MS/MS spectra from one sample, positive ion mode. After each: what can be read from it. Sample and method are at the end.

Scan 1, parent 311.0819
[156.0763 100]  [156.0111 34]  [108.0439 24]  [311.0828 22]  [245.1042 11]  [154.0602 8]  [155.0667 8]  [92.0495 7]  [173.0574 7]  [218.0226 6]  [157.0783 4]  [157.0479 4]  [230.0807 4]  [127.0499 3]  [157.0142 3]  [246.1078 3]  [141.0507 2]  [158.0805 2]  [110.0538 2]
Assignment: Likely Sulfadimethoxine, COc1cc(NS(=O)(=O)c2ccc(N)cc2)nc(OC)n1 (C12H14N4O4S, [M+H]+). Observed at 4.3 min.
Candidates for C12H14N4O4S [M+H]+, with the chance of each: 0.79 Sulfadimethoxine, COc1cc(NS(=O)(=O)c2ccc(N)cc2)nc(OC)n1 | 0.09 sulphamoprine, COc1cc(OC)nc(NS(=O)(=O)c2ccc(N)cc2)n1 | 0.05 Sulfadoxine, COc1ncnc(NS(=O)(=O)c2ccc(N)cc2)c1OC | 0.07 none of these

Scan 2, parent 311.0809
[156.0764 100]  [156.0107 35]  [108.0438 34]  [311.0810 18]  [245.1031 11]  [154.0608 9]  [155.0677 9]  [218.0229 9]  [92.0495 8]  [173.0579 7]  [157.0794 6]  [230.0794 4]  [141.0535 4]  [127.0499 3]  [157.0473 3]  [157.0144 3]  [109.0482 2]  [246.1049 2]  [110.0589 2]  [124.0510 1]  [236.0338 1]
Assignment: Likely Sulfadimethoxine, COc1cc(NS(=O)(=O)c2ccc(N)cc2)nc(OC)n1 (C12H14N4O4S, [M+H]+). Observed at 4.3 min.
Candidates for C12H14N4O4S [M+H]+, with the chance of each: 0.79 Sulfadimethoxine, COc1cc(NS(=O)(=O)c2ccc(N)cc2)nc(OC)n1 | 0.09 sulphamoprine, COc1cc(OC)nc(NS(=O)(=O)c2ccc(N)cc2)n1 | 0.05 Sulfadoxine, COc1ncnc(NS(=O)(=O)c2ccc(N)cc2)c1OC | 0.07 none of these

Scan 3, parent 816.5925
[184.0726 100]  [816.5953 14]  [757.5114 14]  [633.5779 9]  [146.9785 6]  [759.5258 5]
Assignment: Probably PC O-40:8, C48H82NO7P, as [M+H]+. Observed at 8.7 min.

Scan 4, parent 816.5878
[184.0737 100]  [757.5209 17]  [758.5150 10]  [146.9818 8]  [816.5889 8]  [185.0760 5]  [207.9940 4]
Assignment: Best ion formula, uncertain: C46H84NNaO7P+. Observed at 9.0 min.

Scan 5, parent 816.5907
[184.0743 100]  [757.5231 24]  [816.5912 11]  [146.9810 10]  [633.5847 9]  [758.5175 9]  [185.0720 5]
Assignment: Best ion formula, uncertain: C46H84NNaO7P+. Observed at 9.1 min.

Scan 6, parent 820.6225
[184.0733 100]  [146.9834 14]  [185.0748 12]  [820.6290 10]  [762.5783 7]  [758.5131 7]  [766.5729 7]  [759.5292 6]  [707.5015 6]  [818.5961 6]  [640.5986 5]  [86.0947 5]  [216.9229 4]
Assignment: Probably PC O-40:6, C48H86NO7P, as [M+H]+. This scan alone may not settle the call. Observed at 9.6 min.

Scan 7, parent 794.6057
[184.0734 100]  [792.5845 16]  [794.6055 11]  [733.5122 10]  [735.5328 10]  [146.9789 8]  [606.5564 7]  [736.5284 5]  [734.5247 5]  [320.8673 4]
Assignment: Likely formula C46H84NO7P ([M+H]+, ion C46H85NO7P+). This scan alone may not settle the call. Observed at 10.1 min.

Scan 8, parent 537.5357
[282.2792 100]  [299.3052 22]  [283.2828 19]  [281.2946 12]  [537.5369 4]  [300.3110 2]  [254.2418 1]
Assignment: [M+H]+ of C34H68N2O2; a weak lead is N-[2-(hexadecanoylamino)ethyl]hexadecanamide, CCCCCCCCCCCCCCCC(=O)NCCNC(=O)CCCCCCCCCCCCCCC or something close to it. Observed at 12.0 min.
Candidates for C34H68N2O2 [M+H]+, with the chance of each: 0.68 N-[2-(hexadecanoylamino)ethyl]hexadecanamide, CCCCCCCCCCCCCCCC(=O)NCCNC(=O)CCCCCCCCCCCCCCC | 0.32 none of these

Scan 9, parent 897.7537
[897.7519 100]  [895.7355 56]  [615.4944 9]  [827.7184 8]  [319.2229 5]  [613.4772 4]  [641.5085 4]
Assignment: The ion is C55H102NaO7+. Observed at 12.4 min.

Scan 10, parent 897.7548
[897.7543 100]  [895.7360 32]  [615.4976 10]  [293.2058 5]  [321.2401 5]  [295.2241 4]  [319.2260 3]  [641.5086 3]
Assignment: The ion is C55H102NaO7+. This scan alone may not settle the call. Observed at 12.9 min.

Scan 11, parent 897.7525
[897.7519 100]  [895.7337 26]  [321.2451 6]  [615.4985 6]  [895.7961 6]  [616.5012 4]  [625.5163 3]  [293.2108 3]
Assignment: The ion is C55H102NaO7+. Observed at 12.9 min.

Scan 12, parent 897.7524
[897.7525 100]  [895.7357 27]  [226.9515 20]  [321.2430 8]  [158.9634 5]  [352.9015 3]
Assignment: Best ion formula, uncertain: C55H102NaO7+. This scan alone may not settle the call. Observed at 13.1 min.

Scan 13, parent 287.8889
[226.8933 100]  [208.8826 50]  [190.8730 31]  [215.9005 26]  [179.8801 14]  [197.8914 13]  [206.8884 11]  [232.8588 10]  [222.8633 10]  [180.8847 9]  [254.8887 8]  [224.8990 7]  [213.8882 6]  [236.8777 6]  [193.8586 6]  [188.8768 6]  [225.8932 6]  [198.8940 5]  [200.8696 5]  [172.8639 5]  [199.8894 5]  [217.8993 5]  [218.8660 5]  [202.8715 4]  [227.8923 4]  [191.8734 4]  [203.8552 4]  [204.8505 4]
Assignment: Reads as inorganic or metal-containing ion. Observed at 13.3 min.

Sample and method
MS platform: maXis
Sample metadata: run type: standard; method: C18 RP-UHPLC, positive ESI, maXis Impact
Data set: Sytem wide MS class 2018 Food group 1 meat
